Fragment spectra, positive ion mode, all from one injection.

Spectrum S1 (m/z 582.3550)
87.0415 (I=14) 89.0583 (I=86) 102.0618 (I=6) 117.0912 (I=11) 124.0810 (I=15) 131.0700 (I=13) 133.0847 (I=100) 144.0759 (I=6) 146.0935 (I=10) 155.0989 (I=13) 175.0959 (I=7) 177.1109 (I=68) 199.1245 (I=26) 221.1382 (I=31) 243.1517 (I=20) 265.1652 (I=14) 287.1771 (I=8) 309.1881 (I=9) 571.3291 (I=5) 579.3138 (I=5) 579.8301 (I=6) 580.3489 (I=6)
Fragments with one fitting formula: 144.0759 C5H10N3O2+, 117.0912 C6H13O2+. No confident formula. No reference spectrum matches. It comes off at 216 s.

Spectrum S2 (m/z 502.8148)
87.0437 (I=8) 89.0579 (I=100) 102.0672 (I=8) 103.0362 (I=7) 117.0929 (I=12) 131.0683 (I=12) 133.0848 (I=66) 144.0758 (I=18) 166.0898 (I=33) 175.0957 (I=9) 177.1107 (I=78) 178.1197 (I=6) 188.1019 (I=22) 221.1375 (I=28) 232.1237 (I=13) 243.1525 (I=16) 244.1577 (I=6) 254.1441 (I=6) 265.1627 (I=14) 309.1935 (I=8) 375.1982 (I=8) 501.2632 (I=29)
Fragments with one fitting formula: 144.0758 C5H10N3O2+, 87.0437 C4H7O2+. No confident formula. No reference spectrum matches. It comes off at 207 s.

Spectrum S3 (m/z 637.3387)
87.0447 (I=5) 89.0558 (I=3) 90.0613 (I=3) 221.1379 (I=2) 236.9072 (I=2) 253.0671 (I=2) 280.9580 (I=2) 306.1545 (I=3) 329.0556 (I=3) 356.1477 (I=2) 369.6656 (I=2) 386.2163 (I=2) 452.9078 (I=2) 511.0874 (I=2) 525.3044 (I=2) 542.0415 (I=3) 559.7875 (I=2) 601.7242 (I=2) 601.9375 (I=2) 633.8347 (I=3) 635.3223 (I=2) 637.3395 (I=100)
Tentative composition C28H54NaO14+. This ion alone may not settle the call. It comes off at 222 s.

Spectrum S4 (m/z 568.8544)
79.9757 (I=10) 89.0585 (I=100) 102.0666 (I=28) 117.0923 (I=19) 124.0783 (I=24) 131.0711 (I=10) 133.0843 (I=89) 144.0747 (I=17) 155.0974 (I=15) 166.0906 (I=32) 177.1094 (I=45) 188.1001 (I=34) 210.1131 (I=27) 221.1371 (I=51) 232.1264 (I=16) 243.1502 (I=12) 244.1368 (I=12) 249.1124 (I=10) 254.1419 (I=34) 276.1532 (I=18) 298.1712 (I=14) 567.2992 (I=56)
Fragments with one fitting formula: 89.0585 C4H9O2+. No confident formula. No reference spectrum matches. It comes off at 214 s.

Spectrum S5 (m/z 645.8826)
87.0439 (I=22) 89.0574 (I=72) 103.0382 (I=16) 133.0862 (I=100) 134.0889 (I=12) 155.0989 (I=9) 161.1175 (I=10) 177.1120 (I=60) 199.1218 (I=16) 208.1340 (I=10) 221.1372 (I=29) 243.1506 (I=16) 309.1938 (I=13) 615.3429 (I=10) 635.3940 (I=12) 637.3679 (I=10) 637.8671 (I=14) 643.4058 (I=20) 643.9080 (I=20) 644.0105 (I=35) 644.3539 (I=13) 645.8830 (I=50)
Fragments with one fitting formula: 161.1175 C8H17O3+, 133.0862 C6H13O3+, 103.0382 C4H7O3+, 87.0439 C4H7O2+. No confident formula. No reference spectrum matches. It comes off at 220 s.

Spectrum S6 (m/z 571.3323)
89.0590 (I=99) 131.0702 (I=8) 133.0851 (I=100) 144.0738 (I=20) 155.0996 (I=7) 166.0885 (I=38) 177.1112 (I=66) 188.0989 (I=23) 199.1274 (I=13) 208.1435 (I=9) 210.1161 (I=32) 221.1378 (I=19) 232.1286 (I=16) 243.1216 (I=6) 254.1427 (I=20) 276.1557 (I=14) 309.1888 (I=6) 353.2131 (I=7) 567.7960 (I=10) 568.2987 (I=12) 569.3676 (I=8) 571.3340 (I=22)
Tentative composition C26H51O13+. This ion alone may not settle the call. It comes off at 213 s.
Peak formulas, by exact mass: 89.0590 C4H9O2+; 131.0702 C6H11O3+; 133.0851 C6H13O3+; 177.1112 C8H17O4+; 221.1378 C10H21O5+; 243.1216 C12H19O5+; 309.1888 C14H29O7+; 571.3340 precursor

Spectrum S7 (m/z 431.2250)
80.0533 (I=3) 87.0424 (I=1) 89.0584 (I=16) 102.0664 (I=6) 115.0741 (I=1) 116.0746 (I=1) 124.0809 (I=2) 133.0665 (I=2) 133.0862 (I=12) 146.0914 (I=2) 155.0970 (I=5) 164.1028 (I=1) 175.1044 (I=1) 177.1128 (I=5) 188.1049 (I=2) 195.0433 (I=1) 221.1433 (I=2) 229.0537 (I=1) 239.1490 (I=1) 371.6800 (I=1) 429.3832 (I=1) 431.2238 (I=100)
Ion formula C19H36NaO9+; adduct and structure open. This ion alone may not settle the call. It comes off at 221 s.

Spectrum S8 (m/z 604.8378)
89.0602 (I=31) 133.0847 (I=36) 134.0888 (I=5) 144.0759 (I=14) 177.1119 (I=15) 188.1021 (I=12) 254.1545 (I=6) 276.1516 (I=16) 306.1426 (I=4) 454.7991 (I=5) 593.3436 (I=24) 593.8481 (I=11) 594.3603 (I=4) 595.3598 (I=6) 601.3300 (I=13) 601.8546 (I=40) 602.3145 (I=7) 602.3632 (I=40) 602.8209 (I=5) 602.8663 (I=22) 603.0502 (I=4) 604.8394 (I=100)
Fragments with one fitting formula: 144.0759 C5H10N3O2+, 89.0602 C4H9O2+. No confident formula. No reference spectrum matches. It comes off at 215 s.

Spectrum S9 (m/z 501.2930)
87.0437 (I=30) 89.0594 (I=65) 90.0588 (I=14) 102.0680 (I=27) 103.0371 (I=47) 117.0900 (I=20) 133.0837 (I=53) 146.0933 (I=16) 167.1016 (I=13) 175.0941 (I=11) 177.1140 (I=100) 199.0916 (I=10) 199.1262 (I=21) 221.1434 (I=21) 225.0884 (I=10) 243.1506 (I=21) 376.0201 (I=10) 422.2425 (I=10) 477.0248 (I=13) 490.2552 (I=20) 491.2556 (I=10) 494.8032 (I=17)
Tentative composition C22H45O12+. A better scan would help confirm this. Much of the strong signal is not assigned to this ion. It comes off at 208 s.

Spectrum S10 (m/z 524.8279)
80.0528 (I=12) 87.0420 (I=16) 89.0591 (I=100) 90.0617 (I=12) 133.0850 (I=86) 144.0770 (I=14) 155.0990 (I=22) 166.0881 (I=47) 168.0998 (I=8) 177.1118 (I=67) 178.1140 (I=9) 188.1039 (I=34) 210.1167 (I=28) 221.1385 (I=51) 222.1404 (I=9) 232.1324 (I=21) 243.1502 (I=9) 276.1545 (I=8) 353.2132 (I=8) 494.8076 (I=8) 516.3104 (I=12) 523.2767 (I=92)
Fragments with one fitting formula: 89.0591 C4H9O2+. No confident formula. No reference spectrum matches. It comes off at 209 s.

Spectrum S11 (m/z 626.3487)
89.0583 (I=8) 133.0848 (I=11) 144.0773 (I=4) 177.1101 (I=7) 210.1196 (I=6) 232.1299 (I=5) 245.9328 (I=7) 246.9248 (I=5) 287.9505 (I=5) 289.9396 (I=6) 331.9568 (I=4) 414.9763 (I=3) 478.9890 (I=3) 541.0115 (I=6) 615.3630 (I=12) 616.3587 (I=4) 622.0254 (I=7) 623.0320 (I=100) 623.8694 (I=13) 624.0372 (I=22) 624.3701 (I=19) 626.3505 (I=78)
Tentative composition C30H53NNaO11+. This ion alone may not settle the call. Much of the strong signal is not assigned to this ion. It comes off at 218 s.

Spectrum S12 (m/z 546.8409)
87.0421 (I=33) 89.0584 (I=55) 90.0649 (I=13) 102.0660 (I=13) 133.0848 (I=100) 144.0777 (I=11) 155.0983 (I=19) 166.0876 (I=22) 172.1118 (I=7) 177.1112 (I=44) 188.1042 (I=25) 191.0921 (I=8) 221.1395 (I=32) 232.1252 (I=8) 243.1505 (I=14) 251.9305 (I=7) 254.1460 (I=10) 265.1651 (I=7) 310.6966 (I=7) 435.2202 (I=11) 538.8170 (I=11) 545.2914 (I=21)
Fragments with one fitting formula: 172.1118 C12H14N+. No confident formula. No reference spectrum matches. It comes off at 213 s.

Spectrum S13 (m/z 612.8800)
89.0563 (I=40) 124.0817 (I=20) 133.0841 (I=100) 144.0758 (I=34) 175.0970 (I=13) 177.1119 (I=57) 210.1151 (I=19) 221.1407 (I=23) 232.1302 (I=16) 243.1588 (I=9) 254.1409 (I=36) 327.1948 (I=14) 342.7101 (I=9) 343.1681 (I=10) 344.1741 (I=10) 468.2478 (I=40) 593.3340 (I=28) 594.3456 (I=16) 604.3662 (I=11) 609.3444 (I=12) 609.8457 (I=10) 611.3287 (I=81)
Fragments with one fitting formula: 144.0758 C5H10N3O2+. No confident formula. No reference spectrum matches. It comes off at 218 s.

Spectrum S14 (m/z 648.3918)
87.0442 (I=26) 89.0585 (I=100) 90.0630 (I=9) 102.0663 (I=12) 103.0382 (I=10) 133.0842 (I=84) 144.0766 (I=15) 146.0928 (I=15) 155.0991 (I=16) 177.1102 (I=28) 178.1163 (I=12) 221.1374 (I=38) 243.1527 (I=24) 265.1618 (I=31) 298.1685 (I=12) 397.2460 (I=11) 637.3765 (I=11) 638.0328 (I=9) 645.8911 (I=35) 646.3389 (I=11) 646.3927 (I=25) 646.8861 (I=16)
Tentative composition C32H58NO12+. A better scan would help confirm this. It comes off at 220 s.

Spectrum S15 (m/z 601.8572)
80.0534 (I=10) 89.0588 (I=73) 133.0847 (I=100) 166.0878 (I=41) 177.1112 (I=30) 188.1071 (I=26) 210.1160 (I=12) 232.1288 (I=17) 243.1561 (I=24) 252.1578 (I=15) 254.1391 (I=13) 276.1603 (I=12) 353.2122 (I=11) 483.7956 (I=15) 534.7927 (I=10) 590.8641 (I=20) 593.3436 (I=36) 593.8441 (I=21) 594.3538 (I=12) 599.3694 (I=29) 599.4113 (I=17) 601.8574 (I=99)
Fragments with one fitting formula: 89.0588 C4H9O2+. No confident formula. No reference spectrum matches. It comes off at 216 s.

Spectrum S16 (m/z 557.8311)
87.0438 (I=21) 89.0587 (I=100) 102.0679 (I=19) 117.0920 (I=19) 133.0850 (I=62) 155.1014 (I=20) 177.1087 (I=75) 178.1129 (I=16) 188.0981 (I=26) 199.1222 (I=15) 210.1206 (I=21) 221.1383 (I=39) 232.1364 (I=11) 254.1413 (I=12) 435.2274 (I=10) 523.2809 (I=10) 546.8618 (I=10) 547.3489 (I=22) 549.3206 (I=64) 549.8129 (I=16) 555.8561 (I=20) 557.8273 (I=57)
Fragments with one fitting formula: 89.0587 C4H9O2+, 87.0438 C4H7O2+. No confident formula. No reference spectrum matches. It comes off at 212 s.

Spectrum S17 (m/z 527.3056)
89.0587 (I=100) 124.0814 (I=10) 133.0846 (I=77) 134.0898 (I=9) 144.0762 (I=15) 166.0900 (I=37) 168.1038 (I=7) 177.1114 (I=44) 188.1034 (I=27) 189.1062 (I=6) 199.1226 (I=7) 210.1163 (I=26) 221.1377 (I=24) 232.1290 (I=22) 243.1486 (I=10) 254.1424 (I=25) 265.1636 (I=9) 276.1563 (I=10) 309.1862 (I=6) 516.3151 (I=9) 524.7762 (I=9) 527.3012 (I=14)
Tentative composition C24H47O12+. A better scan would help confirm this. It comes off at 209 s.
Peak formulas, by exact mass: 89.0587 C4H9O2+; 133.0846 C6H13O3+; 177.1114 C8H17O4+; 221.1377 C10H21O5+; 265.1636 C12H25O6+; 527.3012 precursor

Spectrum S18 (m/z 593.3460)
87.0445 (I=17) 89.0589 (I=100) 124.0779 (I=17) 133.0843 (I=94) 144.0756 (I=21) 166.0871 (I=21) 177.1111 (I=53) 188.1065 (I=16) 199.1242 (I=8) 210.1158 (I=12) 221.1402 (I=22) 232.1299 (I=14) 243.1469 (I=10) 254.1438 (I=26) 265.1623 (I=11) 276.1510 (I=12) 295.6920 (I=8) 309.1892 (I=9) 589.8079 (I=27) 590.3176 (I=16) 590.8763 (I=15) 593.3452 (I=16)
Fragments with one fitting formula: 144.0756 C5H10N3O2+, 89.0589 C4H9O2+, 87.0445 C4H7O2+. No confident formula. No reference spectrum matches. It comes off at 216 s.

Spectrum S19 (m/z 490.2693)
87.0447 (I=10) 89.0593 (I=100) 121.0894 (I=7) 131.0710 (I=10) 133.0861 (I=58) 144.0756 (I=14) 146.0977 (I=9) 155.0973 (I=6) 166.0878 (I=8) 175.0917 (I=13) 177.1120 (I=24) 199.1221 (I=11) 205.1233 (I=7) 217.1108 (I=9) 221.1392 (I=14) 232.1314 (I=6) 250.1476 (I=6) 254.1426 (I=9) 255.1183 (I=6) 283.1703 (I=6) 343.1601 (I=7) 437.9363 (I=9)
Fragments with one fitting formula: 144.0756 C5H10N3O2+, 133.0861 C6H13O3+, 131.0710 C6H11O3+, 89.0593 C4H9O2+, 87.0447 C4H7O2+. No confident formula. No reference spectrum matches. It comes off at 207 s.

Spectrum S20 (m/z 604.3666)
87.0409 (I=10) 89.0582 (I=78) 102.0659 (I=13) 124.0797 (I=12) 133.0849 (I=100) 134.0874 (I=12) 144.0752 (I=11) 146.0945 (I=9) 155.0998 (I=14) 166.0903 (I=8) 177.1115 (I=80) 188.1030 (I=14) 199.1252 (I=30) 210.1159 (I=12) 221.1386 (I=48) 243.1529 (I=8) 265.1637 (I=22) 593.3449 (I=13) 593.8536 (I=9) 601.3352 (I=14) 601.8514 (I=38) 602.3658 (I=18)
Tentative composition C30H54NO11+. A better scan would help confirm this. It comes off at 217 s.

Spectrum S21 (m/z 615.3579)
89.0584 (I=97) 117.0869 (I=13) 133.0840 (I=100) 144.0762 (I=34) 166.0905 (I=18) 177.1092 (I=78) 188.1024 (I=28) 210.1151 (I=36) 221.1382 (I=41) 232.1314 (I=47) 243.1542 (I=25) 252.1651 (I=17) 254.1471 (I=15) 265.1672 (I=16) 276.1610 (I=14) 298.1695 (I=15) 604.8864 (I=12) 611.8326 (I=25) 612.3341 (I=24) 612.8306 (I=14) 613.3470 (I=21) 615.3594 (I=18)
Tentative composition C28H55O14+. This ion alone may not settle the call. Much of the strong signal is not assigned to this ion. It comes off at 217 s.

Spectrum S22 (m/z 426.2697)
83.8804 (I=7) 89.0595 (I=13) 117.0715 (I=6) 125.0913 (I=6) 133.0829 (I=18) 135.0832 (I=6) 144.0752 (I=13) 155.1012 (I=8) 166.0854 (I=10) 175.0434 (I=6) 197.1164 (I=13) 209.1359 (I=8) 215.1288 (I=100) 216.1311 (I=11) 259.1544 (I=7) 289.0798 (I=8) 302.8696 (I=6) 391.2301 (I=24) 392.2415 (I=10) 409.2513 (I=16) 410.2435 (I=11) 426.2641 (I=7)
Ion formula C19H40NO9+; adduct and structure open. A better scan would help confirm this. It comes off at 220 s.
Peak formulas, by exact mass: 89.0595 C4H9O2+; 166.0854 C9H12NO2+; 197.1164 C11H17O3+; 215.1288 C14H17NO+•; 391.2301 C19H35O8+; 426.2641 precursor

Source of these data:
Sample origin: Homo sapiens
MS platform: maXis
Study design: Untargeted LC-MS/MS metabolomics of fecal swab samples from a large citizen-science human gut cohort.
Clinical group: unhealthy (not otherwise specified)
Extract: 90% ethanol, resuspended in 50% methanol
Material: feces
Study: AmericanGut3K dataset
